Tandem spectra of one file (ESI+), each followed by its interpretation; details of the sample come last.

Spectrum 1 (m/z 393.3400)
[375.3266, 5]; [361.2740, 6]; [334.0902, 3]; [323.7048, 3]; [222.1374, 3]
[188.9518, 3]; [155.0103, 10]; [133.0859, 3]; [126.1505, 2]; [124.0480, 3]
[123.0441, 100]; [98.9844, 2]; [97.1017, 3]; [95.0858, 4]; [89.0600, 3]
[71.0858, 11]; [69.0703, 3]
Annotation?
By mass alone: 123.0441 C7H7O2+, 71.0858 C5H11+. Retention time: 460 s.

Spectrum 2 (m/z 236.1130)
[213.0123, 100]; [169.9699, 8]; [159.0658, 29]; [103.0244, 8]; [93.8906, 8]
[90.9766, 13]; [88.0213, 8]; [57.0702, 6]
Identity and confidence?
Ion formula probably C9H18NO6+. Another ion of the same compound would help confirm this. Some main peaks are unassigned, so the spectrum may be mixed. Retention time: 504 s.

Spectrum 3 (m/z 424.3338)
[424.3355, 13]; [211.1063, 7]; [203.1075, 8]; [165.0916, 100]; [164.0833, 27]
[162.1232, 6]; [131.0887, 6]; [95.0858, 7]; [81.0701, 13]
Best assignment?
By mass alone: 165.0916 C10H13O2+, 162.1232 C6H16N3O2+, 95.0858 C7H11+, 81.0701 C6H9+. Candidate ion formulas, none certain: C25H47NO2P+, score 0.15. Retention time: 554 s.

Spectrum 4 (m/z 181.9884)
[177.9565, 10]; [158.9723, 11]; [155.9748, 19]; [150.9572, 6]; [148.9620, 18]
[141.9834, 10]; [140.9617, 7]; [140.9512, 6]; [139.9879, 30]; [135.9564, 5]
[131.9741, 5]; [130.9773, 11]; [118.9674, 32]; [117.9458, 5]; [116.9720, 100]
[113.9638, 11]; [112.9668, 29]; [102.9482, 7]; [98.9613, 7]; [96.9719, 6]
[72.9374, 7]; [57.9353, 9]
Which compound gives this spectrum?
Likely inorganic or metal-containing ion. (p = 0.80). Retention time: 712 s.

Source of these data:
Organism or sample type: Mus musculus
Instrument: Q Exactive
This injection: material: caecum; method: reverse phase C18, positive ESI, Q Exactive; extract: methanol-water (1:1)
Data set: ABX 3D Mouse Plates 1-16
Tags: 3DMouse
MassIVE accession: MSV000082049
